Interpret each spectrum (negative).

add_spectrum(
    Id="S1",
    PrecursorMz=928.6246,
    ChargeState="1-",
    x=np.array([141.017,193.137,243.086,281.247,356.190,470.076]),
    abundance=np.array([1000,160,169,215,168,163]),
    label=["C4H6NaO4-","","C11H15O6-","C16H34NaO2-","",""]
)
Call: Tentative composition C48H92NNaO12P-. Another ion of the same compound would help confirm this. Confidence 0.68. RT 15.7 min. Collision energy 30.

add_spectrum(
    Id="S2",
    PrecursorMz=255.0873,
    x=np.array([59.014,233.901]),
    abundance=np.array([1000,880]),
    label=["C2H3O2-",""]
)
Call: Tentative composition C12H15O6-. Another ion of the same compound would help confirm this. Confidence 0.86. The spectrum may be mixed. RT 15.7 min. Collision energy 30.

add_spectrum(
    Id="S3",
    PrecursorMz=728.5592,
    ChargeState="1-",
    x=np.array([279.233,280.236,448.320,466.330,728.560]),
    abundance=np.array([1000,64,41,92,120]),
    label=["C18H31O2-","","C23H47NO5P-","C23H49NO6P-","C41H79NO7P- precursor"]
)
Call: A weak lead: PE O-36:2, C41H80NO7P, [M-H]-. Confidence 0.50. RT 15.7 min. Collision energy 30.

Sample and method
Sample origin: Caenorhabditis elegans
Acquired on: Thermo Orbitrap ID-X Tribrid
Time: day 1 adult
Medium: NGM plates with OP50, 51 mM NaCl
Material: whole worms (day 1 adults)
Method: negative mode lipidomics, C18
Genotype: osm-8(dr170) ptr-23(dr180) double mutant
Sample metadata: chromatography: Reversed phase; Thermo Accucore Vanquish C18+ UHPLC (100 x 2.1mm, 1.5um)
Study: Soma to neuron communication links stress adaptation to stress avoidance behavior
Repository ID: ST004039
